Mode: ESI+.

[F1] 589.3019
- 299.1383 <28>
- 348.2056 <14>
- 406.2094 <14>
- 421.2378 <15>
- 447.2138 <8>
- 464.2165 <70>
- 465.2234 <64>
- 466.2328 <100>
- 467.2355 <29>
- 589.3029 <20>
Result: Likely formula C33H40N4O6 ([M+H]+, ion C33H41N4O6+). Likely class: Tetrapyrroles and derivatives. Eluted at 4.6 min.
Ranked candidates for C33H40N4O6 [M+H]+: CC=C1C(=CC2=NC(=Cc3[nH]c(CC4NC(=O)C(CC)=C4C)c(C)c3CCC(=O)O)C(CCC(=O)O)=C2C)NC(=O)C1C (in silico) (0.13); other (0.87)
Assigned peaks: m/z 348.2056 C22H26N3O+; m/z 447.2138 C28H31O5+; m/z 465.2234 C28H33O6+; m/z 589.3029 C33H41N4O6+ (precursor)

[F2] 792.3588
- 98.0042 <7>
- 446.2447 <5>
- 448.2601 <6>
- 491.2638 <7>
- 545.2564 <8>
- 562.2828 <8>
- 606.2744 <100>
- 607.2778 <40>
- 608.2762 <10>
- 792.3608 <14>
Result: Tentatively CN(Cc1csc(C(C)(C)O)n1)C(=O)NC(CCN1CCOCC1)C(=O)NC(CCC(Cc1ccccc1)NC(=O)OCc1cncs1)Cc1ccccc1 (C40H53N7O6S2, [M+H]+). Likely class: Carboxylic acids and derivatives. Eluted at 4.7 min.
Ranked candidates for C40H53N7O6S2 [M+H]+: CN(Cc1csc(C(C)(C)O)n1)C(=O)NC(CCN1CCOCC1)C(=O)NC(CCC(Cc1ccccc1)NC(=O)OCc1cncs1)Cc1ccccc1 (0.60); CC(CO)c1nc(CN(C)C(=O)NC(CCN2CCOCC2)C(=O)NC(CCC(Cc2ccccc2)NC(=O)OCc2cncs2)Cc2ccccc2)cs1 (in silico) (0.04); other (0.36)
Assigned peaks: m/z 98.0042 C4H4NS+

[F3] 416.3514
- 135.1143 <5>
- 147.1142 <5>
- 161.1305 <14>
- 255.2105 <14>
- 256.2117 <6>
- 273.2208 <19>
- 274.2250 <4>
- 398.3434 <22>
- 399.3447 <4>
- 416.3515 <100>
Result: [M+H]+ of C27H45NO2, probably Tomatidine, CC1CCC2(NC1)OC1CC3C4CCC5CC(O)CCC5(C)C4CCC3(C)C1C2C. Likely class: Steroids and steroid derivatives. Eluted at 5.0 min.
Ranked candidates for C27H45NO2 [M+H]+: Tomatidine, CC1CCC2(NC1)OC1CC3C4CCC5CC(O)CCC5(C)C4CCC3(C)C1C2C (0.90); other (0.10)
Assigned peaks: m/z 135.1143 C10H15+; m/z 147.1142 C11H15+; m/z 161.1305 C12H17+; m/z 255.2105 C19H27+; m/z 273.2208 C19H29O+; m/z 416.3515 C27H46NO2+ (precursor)

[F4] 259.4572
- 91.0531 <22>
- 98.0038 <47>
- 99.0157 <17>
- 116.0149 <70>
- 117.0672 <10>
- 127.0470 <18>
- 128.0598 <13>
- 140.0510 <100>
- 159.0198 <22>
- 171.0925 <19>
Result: No formula scored well. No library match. Eluted at 5.2 min.

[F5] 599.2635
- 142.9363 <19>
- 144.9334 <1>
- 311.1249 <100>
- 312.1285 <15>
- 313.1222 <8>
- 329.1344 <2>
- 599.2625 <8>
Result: Best ion formula, uncertain: C34H37N4O6+. What was isolated is the M+2 isotope of that ion. Eluted at 5.8 min.

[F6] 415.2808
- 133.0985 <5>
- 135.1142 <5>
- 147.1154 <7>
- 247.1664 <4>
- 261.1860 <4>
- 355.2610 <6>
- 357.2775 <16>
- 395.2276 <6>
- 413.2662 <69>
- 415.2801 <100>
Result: The ion is C24H40NaO4+. Eluted at 5.9 min.

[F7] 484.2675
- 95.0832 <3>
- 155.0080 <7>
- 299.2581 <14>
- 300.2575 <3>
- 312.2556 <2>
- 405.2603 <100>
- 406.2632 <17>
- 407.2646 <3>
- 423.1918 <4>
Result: Tentatively the lipid LPS 15:0 (C21H42NO9P, [M+H]+). This scan alone may not settle the call. Eluted at 6.0 min.
Assigned peaks: m/z 155.0080 C3H8O5P+

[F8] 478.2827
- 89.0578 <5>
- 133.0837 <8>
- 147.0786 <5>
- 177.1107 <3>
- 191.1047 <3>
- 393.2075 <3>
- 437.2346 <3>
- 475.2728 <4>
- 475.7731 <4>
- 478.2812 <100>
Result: Small ions: 89.0578 C4H9O2+. Commonly read as 89.0578 (polyethylene glycol unit), though other structures fit. No formula scored well. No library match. Eluted at 6.1 min.

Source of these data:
Species: Homo sapiens
MS platform: maXis
Preparation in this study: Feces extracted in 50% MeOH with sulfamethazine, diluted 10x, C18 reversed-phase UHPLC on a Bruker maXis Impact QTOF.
Treatment: no buffer
Material: feces
Clinical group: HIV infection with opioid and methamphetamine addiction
Extract: 50% methanol
Method: C18 RP-UHPLC, Bruker maXis Impact
Study: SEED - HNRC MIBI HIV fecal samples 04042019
